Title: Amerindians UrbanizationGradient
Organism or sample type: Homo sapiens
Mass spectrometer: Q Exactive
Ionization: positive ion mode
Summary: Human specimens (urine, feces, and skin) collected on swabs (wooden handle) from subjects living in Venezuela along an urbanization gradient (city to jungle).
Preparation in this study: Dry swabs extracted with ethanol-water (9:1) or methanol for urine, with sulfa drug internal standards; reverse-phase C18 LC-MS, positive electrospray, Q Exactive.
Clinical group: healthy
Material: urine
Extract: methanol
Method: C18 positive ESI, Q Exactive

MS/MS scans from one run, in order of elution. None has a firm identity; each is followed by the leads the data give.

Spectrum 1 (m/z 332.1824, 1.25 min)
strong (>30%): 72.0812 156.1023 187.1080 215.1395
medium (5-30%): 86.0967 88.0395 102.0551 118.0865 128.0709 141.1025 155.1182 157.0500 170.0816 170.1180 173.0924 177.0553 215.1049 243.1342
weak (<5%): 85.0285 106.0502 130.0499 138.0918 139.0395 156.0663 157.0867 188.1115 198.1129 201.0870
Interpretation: Ion C14H26N3O6+, likely [M+H]+ of C14H25N3O6; structure open. Estimated probability 0.90.
Peak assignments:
  72.0812: C4H10N+
  86.0967: C5H12N+
  88.0395: C3H6NO2+
  102.0551: C4H8NO2+
  118.0865: C5H12NO2+
  128.0709: C6H10NO2+
  141.1025: C7H13N2O+ (loss of C7H13NO5)
  155.1182: C8H15N2O+ (loss of C6H11NO5)
  156.1023: C8H14NO2+ (loss of C6H12N2O4)
  157.0500: C7H9O4+ (loss of C7H17N3O2)
  170.0816: C8H12NO3+ (loss of C6H14N2O3)
  170.1180: C9H16NO2+ (loss of C5H10N2O4)
  173.0924: C7H13N2O3+ (loss of C7H13NO3)
  177.0553: C10H9O3+ (loss of C4H17N3O3)
  187.1080: C8H15N2O3+ (loss of C6H11NO3)
  215.1049: C12H13N3O+•
  215.1395: C10H19N2O3+ (loss of C4H7NO3)
  243.1342: C11H19N2O4+ (loss of C3H7NO2)

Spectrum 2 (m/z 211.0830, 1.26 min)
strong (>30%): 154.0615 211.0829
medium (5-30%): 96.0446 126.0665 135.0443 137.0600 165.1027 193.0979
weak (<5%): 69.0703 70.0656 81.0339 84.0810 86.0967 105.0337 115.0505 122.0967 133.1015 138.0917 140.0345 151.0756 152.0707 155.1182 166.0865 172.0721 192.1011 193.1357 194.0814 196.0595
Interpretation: Ion C8H11N4O3+, likely [M+H]+ of C8H10N4O3; structure open. This scan alone may not settle the call. Estimated probability 0.93.
Peak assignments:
  69.0703: C5H9+ (loss of C3H2N4O3)
  70.0656: C4H8N+ (loss of C4H3N3O3)
  81.0339: C5H5O+ (loss of C3H6N4O2)
  84.0810: C5H10N+ (loss of C3HN3O3)
  96.0446: C5H6NO+ (loss of C3H5N3O2)
  115.0505: C4H7N2O2+ (loss of C4H4N2O)
  126.0665: C5H8N3O+ (loss of C3H3NO2)
  140.0345: C6H6NO3+ (loss of C2H5N3)
  154.0615: C6H8N3O2+ (loss of C2H3NO)
  172.0721: C6H10N3O3+ (loss of C2HN)
  211.0829: precursor
Possible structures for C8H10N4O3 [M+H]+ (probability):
  1,3,7-trimethyluric acid, Cn1c(=O)c2c(nc(O)n2C)n(C)c1=O 9%
  1,7,9-trimethyl-3H-purine-2,6,8-trione, Cn1c(=O)[nH]c2c(c1=O)n(C)c(=O)n2C 6%
  1,3,9-trimethyluric acid, Cn1c(=O)c2[nH]c(=O)n(C)c2n(C)c1=O 4%
  something else 81%

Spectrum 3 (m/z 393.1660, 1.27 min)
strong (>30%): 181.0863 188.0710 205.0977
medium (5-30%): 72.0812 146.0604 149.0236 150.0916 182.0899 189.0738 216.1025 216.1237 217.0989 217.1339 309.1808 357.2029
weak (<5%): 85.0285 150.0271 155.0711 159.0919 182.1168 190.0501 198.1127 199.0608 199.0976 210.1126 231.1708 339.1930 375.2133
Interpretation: Ion formula probably C19H25N2O7+. Estimated probability 0.59.
Peak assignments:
  72.0812: C4H10N+
  146.0604: C9H8NO+
  149.0236: C8H5O3+
  150.0916: C9H12NO+
  181.0863: C10H13O3+
  188.0710: C11H10NO2+
  198.1127: C10H16NO3+ (loss of C9H9NO4)
  199.0608: C9H11O5+ (loss of C10H14N2O2)
  205.0977: C11H13N2O2+ (loss of C8H12O5)
  216.1025: C13H14NO2+ (loss of C6H11NO5)
  216.1237: C10H18NO4+ (loss of C9H7NO3)
  217.1339: C13H17N2O+ (loss of C6H8O6)
  309.1808: C16H25N2O4+ (loss of C3O3)

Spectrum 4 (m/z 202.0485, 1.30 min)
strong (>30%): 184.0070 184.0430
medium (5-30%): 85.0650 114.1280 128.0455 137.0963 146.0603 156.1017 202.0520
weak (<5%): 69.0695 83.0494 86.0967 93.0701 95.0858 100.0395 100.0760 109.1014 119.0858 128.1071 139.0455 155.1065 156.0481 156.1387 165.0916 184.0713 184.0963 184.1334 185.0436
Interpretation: Formula: undetermined. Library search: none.

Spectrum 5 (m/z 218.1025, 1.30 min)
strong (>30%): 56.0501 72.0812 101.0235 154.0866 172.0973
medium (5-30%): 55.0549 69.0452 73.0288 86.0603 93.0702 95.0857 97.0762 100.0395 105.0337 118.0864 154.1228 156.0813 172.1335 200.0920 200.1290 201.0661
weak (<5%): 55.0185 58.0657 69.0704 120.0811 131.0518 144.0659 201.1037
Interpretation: [M+H]+ of C9H15NO5; best candidate, uncertain: 2-(3-carboxypropanoylamino)-3-methylbutanoic acid, CC(C)C(NC(=O)CCC(=O)O)C(=O)O. Estimated probability 0.66.
Peak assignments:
  55.0185: C3H3O+ (loss of C6H13NO4)
  55.0549: C4H7+ (loss of C5H9NO5)
  56.0501: C3H6N+ (loss of C6H10O5)
  58.0657: C3H8N+ (loss of C6H8O5)
  69.0704: C5H9+ (loss of C4H7NO5)
  72.0812: C4H10N+ (loss of C5H6O5)
  73.0288: C3H5O2+ (loss of C6H11NO3)
  86.0603: C4H8NO+ (loss of C5H8O4)
  93.0702: C7H9+ (loss of C2H7NO5)
  95.0857: C7H11+ (loss of C2H5NO5)
  100.0395: C4H6NO2+ (loss of C5H10O3)
  101.0235: C4H5O3+ (loss of C5H11NO2)
  105.0337: C7H5O+ (loss of C2H11NO4)
  118.0864: C5H12NO2+ (loss of C4H4O3)
  120.0811: C8H10N+ (loss of CH6O5)
  154.0866: C8H12NO2+ (loss of CH2O2 + H2O)
  172.0973: C8H14NO3+ (loss of CH2O2)
  200.0920: C9H14NO4+ (loss of H2O)
Possible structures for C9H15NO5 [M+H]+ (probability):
  2-(3-carboxypropanoylamino)-3-methylbutanoic acid, CC(C)C(NC(=O)CCC(=O)O)C(=O)O 66%
  N-(3-carboxypropanoyl)-norvaline, CCCC(NC(=O)CCC(=O)O)C(=O)O 4%
  something else 30%

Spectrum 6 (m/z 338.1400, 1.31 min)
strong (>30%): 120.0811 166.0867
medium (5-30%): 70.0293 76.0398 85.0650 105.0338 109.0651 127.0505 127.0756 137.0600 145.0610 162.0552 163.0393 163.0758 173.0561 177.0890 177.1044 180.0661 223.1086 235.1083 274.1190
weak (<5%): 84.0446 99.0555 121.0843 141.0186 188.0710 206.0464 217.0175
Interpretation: Low-mass fragments fit 145.0610 C5H9N2O3+, 127.0505 C5H7N2O2+, 120.0811 C8H10N+, 109.0651 C7H9O+, 85.0650 C5H9O+, 76.0398 C2H6NO2+, 70.0293 C3H4NO+. Commonly read as 120.0811 (phenylalanine immonium), though other structures fit. Formula: undetermined. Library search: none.

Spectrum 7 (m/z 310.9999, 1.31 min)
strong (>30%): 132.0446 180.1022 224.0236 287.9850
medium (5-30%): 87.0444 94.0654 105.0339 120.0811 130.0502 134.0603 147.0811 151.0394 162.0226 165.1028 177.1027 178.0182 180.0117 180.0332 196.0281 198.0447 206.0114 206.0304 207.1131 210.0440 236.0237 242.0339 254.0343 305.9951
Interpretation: Likely calcium adduct ion: CaC10H11N2O5S+. Estimated probability 0.53.

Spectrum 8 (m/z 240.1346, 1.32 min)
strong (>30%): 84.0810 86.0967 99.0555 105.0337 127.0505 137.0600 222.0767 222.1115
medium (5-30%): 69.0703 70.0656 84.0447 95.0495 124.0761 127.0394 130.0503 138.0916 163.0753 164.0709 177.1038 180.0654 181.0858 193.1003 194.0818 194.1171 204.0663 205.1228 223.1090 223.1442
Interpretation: Ion formula probably C11H18N3O3+. Estimated probability 0.57.
Peak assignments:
  69.0703: C5H9+ (loss of C6H9N3O3)
  70.0656: C4H8N+ (loss of C7H10N2O3)
  84.0447: C4H6NO+ (loss of C7H12N2O2)
  84.0810: C5H10N+ (loss of C6H8N2O3)
  86.0967: C5H12N+ (loss of C6H6N2O3)
  95.0495: C6H7O+ (loss of C5H11N3O2)
  99.0555: C4H7N2O+ (loss of C7H11NO2)
  105.0337: C7H5O+ (loss of C4H13N3O2)
  124.0761: C7H10NO+ (loss of C4H8N2O2)
  127.0394: C6H7O3+ (loss of C5H11N3)
  127.0505: C5H7N2O2+ (loss of C6H11NO)
  130.0503: C5H8NO3+ (loss of C6H10N2)
  137.0600: C8H9O2+ (loss of C3H9N3O)
  138.0916: C8H12NO+ (loss of C3H6N2O2)
  163.0753: C10H11O2+ (loss of CH7N3O)
  164.0709: C9H10NO2+ (loss of C2H8N2O)
  180.0654: C9H10NO3+ (loss of C2H8N2)
  181.0858: C10H13O3+ (loss of CH5N3)
  194.0818: C10H12NO3+ (loss of CH6N2)
  223.1090: C11H15N2O3+ (loss of NH3)
Possible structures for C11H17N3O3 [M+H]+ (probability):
  5-ethyl-5-piperidin-1-yl-1,3-diazinane-2,4,6-trione, CCC1(N2CCCCC2)C(=O)NC(=O)NC1=O 21%
  something else 79%

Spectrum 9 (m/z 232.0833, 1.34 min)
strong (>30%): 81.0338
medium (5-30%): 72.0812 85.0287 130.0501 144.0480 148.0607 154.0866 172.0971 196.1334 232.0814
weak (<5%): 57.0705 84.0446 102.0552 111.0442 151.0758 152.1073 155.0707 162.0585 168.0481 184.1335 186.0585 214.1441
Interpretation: Ion C10H10N5O2+, likely [M+H]+ of C10H9N5O2; structure open. Estimated probability 0.80.
Peak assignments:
  81.0338: C5H5O+ (loss of C5H5N5O)
  84.0446: C4H6NO+ (loss of C6H4N4O)
  85.0287: C4H5O2+ (loss of C6H5N5)
  232.0814: precursor

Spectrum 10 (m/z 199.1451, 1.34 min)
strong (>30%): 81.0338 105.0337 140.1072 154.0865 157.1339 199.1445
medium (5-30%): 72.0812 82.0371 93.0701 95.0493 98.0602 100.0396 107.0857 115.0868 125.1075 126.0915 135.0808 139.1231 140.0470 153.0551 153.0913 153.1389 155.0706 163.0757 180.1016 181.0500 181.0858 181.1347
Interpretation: Ion C10H19N2O2+, likely [M+H]+ of C10H18N2O2; structure open. Estimated probability 0.81.
Peak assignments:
  72.0812: C4H10N+ (loss of C6H9NO2)
  81.0338: C5H5O+ (loss of C5H14N2O)
  93.0701: C7H9+ (loss of C3H10N2O2)
  95.0493: C6H7O+ (loss of C4H12N2O)
  98.0602: C5H8NO+ (loss of C5H11NO)
  100.0396: C4H6NO2+ (loss of C6H13N)
  105.0337: C7H5O+ (loss of C3H14N2O)
  107.0857: C8H11+ (loss of C2H8N2O2)
  115.0868: C5H11N2O+ (loss of C5H8O)
  125.1075: C7H13N2+ (loss of C3H6O2)
  126.0915: C7H12NO+ (loss of C3H7NO)
  135.0808: C9H11O+ (loss of CH8N2O)
  139.1231: C8H15N2+ (loss of C2H4O2)
  140.1072: C8H14NO+ (loss of C2H5NO)
  153.0913: C9H13O2+ (loss of CH6N2)
  153.1389: C9H17N2+ (loss of CH2O2)
  154.0865: C8H12NO2+ (loss of C2H7N)
  157.1339: C8H17N2O+ (loss of C2H2O)
  181.1347: C10H17N2O+ (loss of H2O)
  199.1445: precursor

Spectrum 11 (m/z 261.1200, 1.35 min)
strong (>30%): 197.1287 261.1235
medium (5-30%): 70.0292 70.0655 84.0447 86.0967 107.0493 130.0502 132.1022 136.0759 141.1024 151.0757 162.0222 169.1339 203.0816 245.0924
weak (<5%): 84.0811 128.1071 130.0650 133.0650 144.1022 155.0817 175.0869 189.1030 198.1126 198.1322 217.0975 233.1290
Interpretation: Low-mass fragments fit 130.0502 C5H8NO3+, 86.0967 C5H12N+, 84.0447 C4H6NO+, 70.0655 C4H8N+, 70.0292 C3H4NO+. Commonly read as 86.0967 (leucine or isoleucine immonium), 70.0655 (proline immonium), though other structures fit. Formula: undetermined. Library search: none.

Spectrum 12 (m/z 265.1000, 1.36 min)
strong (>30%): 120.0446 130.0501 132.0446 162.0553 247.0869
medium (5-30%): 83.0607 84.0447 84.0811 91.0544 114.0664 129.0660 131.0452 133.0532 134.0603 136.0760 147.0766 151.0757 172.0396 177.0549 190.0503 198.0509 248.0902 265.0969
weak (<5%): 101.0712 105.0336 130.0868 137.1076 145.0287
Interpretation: Ion formula probably C16H13N2O2+. Estimated probability 0.62.
Peak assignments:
  83.0607: C4H7N2+ (loss of C12H6O2)
  84.0447: C4H6NO+ (loss of C12H7NO)
  91.0544: C7H7+ (loss of C9H6N2O2)
  120.0446: C7H6NO+ (loss of C9H7NO)
  132.0446: C8H6NO+ (loss of C8H7NO)
  134.0603: C8H8NO+ (loss of C8H5NO)
  162.0553: C9H8NO2+ (loss of C7H5N)
  172.0396: C10H6NO2+ (loss of C6H7N)
  247.0869: C16H11N2O+ (loss of H2O)
  265.0969: precursor

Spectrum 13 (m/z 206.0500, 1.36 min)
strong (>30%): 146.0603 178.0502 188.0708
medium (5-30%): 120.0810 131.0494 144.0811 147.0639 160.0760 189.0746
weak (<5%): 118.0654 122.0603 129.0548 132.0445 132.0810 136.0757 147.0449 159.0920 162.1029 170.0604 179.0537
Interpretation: Likely calcium adduct ion: CaC6H15N2OCl+. Estimated probability 0.60.

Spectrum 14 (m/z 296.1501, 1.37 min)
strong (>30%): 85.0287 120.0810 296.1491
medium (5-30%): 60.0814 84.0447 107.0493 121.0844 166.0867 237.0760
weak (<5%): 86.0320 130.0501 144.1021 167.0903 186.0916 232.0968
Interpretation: Ion C15H22NO5+, likely [M+H]+ of C15H21NO5; structure open. Estimated probability 0.76.
Peak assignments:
  60.0814: C3H10N+
  84.0447: C4H6NO+
  85.0287: C4H5O2+
  107.0493: C7H7O+ (loss of C8H15NO4)
  120.0810: C8H10N+ (loss of C7H12O5)
  166.0867: C9H12NO2+ (loss of C6H10O3)
  237.0760: C12H13O5+ (loss of C3H9N)
  296.1491: precursor
Possible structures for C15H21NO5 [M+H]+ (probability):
  4-hydroxyphenylacetoylcarnitine, C[N+](C)(C)CC(CC(=O)[O-])OC(=O)Cc1ccc(O)cc1 25%
  C[N+](C)(C)CC(CC(=O)[O-])OC(=O)Cc1cccc(O)c1 (in silico) 3%
  something else 72%

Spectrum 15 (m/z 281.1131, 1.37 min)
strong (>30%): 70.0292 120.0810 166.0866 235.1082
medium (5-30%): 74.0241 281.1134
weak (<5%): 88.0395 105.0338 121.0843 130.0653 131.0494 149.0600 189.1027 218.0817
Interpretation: [M+H]+ of C13H16N2O5; best candidate, uncertain: beta-aspartyl-phenylalanine, NC(CC(=O)NC(Cc1ccccc1)C(=O)O)C(=O)O. Estimated probability 0.62.
Peak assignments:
  70.0292: C3H4NO+
  74.0241: C2H4NO2+
  88.0395: C3H6NO2+ (loss of C10H11NO3)
  105.0338: C7H5O+ (loss of C6H12N2O4)
  120.0810: C8H10N+ (loss of C5H7NO5)
  166.0866: C9H12NO2+ (loss of C4H5NO3)
  189.1027: C11H13N2O+ (loss of C2H4O4)
  235.1082: C12H15N2O3+ (loss of CH2O2)
  281.1134: precursor
Possible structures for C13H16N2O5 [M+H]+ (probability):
  beta-aspartyl-phenylalanine, NC(CC(=O)NC(Cc1ccccc1)C(=O)O)C(=O)O 62%
  Asp-Phe, NC(CC(=O)O)C(=O)NC(Cc1ccccc1)C(=O)O 5%
  something else 33%

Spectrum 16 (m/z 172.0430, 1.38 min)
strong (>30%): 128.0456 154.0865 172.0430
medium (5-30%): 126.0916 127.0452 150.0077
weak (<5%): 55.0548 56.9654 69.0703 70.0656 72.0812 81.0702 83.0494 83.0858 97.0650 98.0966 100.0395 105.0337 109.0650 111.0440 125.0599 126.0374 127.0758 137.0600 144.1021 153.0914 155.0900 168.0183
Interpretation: Ion formula probably C7H10NO2S+. This spectrum alone may not be enough to confirm it.

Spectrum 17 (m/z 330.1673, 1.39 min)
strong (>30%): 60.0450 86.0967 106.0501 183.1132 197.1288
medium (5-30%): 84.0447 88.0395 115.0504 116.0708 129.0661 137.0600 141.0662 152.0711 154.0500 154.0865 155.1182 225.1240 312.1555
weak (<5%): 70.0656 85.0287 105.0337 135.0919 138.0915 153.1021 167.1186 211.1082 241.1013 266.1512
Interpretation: The ion is C14H24N3O6+. This scan alone may not settle the call. Estimated probability 0.92.
Peak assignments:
  60.0450: C2H6NO+
  84.0447: C4H6NO+
  86.0967: C5H12N+
  88.0395: C3H6NO2+
  106.0501: C3H8NO3+
  115.0504: C4H7N2O2+
  116.0708: C5H10NO2+
  129.0661: C5H9N2O2+
  135.0919: C8H11N2+ (loss of C6H13NO6)
  137.0600: C8H9O2+ (loss of C6H15N3O4)
  141.0662: C6H9N2O2+ (loss of C8H15NO4)
  152.0711: C8H10NO2+ (loss of C6H14N2O4)
  154.0500: C7H8NO3+ (loss of C7H16N2O3)
  154.0865: C8H12NO2+ (loss of C6H12N2O4)
  155.1182: C8H15N2O+ (loss of C6H9NO5)
  183.1132: C9H15N2O2+ (loss of C5H9NO4)
  197.1288: C10H17N2O2+ (loss of C4H7NO4)
  225.1240: C11H17N2O3+ (loss of C3H7NO3)
  266.1512: C13H20N3O3+ (loss of CH2O2 + H2O)
  312.1555: C14H22N3O5+ (loss of H2O)

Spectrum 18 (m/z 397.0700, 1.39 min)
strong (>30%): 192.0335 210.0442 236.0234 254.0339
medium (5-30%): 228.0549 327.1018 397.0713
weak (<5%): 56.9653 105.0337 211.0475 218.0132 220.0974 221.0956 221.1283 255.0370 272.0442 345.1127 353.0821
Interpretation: Tentative formulas, best first: C16H17N2O8S+ 0.56. Top candidate: [M+H]+ of C16H16N2O8S. Assuming C16H17N2O8S+: fragment formulas: 254.0339 C7H12NO7S+, 236.0234 C7H10NO6S+, 210.0442 C6H12NO5S+, 192.0335 C6H10NO4S+, 105.0337 C7H5O+. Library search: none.

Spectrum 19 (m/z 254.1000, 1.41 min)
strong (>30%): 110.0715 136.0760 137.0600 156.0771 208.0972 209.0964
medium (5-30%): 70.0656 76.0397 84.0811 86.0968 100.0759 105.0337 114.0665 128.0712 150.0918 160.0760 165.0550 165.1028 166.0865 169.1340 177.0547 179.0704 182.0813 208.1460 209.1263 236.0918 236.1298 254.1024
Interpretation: Ion C10H17NNaO5+, likely [M+Na]+ of C10H17NO5; structure open. Another ion of the same compound would help confirm this. Estimated probability 0.88.
Peak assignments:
  70.0656: C4H8N+ (loss of C6H9NaO5)
  76.0397: C2H6NO2+ (loss of C8H11NaO3)
  84.0811: C5H10N+ (loss of C5H7NaO5)
  86.0968: C5H12N+ (loss of C5H5NaO5)
  100.0759: C5H10NO+ (loss of C5H7NaO4)
  105.0337: C7H5O+ (loss of C3H12NNaO4)
  128.0712: C6H10NO2+ (loss of C4H7NaO3)
  136.0760: C8H10NO+ (loss of C2H7NaO4)
  137.0600: C8H9O2+ (loss of C2H8NNaO3)
  150.0918: C9H12NO+ (loss of CH5NaO4)
  160.0760: C10H10NO+ (loss of H7NaO4)
  165.0550: C9H9O3+ (loss of CH8NNaO2)
  166.0865: C9H12NO2+ (loss of CH5NaO3)
  177.0547: C10H9O3+ (loss of H8NNaO2)
  179.0704: C10H11O3+ (loss of H6NNaO2)
  182.0813: C9H12NO3+ (loss of CH5NaO2)
  254.1024: precursor
